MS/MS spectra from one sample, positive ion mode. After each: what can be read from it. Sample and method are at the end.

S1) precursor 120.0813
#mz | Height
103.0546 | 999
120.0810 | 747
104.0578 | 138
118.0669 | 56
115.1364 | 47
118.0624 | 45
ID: Losses from the precursor: NH3 to 103.0546. Low-mass fragments fit 103.0546 C8H7+. No confident formula. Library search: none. Elutes at 3.2 min. CE 15.

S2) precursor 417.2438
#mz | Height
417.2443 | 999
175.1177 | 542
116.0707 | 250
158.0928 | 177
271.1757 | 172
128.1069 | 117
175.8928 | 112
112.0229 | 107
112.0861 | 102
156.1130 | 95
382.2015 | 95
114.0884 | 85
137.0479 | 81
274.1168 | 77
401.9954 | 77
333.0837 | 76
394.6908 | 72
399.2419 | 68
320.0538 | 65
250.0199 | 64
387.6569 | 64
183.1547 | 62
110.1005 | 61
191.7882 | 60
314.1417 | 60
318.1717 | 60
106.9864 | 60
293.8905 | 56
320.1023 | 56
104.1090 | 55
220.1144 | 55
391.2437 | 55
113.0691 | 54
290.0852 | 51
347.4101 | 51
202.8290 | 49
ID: Low-mass fragments fit 158.0928 C6H12N3O2+, 156.1130 C7H14N3O+, 116.0707 C5H10NO2+. No confident formula. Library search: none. Elutes at 3.0 min. CE 15.

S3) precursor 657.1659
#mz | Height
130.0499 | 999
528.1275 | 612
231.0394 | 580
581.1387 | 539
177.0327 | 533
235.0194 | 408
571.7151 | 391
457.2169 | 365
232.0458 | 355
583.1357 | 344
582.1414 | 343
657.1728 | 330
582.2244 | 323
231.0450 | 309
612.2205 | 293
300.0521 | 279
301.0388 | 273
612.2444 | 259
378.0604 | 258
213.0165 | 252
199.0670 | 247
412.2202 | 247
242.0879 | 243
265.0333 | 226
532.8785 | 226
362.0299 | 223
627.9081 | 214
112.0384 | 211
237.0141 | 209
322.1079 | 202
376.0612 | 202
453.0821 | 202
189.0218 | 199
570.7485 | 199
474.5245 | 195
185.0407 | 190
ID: Losses from the precursor: C5H7NO3 to 528.1275. Low-mass fragments fit 130.0499 C5H8NO3+. No confident formula. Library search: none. Elutes at 3.5 min. CE 15.

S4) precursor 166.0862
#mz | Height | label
120.0811 | 999 | C8H10N+ (loss of CH2O2)
103.0547 | 398 | C8H7+ (loss of CH5NO2)
121.0846 | 92 | 
104.0584 | 40 | 
ID: [M+H]+ of C9H11NO2; probably Phenylalanine, NC(Cc1ccccc1)C(=O)O or a near isomer. Elutes at 3.2 min. CE 15.
Chance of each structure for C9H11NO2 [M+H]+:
Phenylalanine, NC(Cc1ccccc1)C(=O)O (0.47)
something else (0.53)

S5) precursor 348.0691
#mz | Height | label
136.0621 | 999 | C5H6N5+
119.0354 | 86 | C5H3N4+
ID: [M+H]+ of C10H14N5O7P; probably adenosine 5'-monophosphate, Nc1ncnc2c1ncn2C1OC(COP(=O)(O)O)C(O)C1O or a near isomer. Elutes at 3.0 min. CE 15.
Chance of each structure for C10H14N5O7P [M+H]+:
adenosine 5'-monophosphate, Nc1ncnc2c1ncn2C1OC(COP(=O)(O)O)C(O)C1O (0.28)
3'-AMP, Nc1ncnc2c1ncn2C1OC(CO)C(OP(=O)(O)O)C1O (0.05)
2'-Adenylic acid, Nc1ncnc2c1ncn2C1OC(CO)C(O)C1OP(=O)(O)O (0.04)
something else (0.63)

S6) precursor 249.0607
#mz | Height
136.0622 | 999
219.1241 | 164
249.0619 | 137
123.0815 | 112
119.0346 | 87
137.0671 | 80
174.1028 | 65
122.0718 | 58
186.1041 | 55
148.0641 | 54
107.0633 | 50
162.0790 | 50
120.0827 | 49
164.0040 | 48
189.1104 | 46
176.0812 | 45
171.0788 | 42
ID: Low-mass fragments fit 123.0815 C8H11O+. No confident formula. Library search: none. Elutes at 3.5 min. CE 15.

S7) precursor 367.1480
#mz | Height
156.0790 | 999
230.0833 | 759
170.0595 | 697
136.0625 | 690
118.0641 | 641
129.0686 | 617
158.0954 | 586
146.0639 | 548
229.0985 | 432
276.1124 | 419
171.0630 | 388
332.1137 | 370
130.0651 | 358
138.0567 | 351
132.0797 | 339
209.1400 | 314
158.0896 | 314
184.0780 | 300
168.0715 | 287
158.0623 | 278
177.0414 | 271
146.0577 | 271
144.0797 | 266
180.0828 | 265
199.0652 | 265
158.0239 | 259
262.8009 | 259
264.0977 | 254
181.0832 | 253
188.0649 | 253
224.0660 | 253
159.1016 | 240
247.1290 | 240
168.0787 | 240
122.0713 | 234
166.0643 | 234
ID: Best ion formula, uncertain: C17H23N2O7+. This scan alone may not settle the call. Elutes at 3.1 min. CE 15.

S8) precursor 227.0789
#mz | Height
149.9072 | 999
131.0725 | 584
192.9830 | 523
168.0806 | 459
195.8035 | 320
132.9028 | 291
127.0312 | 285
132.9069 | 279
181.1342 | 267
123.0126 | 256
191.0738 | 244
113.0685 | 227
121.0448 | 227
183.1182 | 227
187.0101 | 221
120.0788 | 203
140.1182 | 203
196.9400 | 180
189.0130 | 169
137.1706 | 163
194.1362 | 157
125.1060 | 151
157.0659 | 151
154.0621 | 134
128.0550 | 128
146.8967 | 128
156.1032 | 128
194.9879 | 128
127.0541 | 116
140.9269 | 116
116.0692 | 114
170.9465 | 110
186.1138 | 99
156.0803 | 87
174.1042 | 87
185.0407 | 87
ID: Low-mass fragments fit 127.0541 C10H7+. No confident formula. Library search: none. Elutes at 3.4 min. CE 15.

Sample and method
Instrument: Waters SYNAPT G2-S
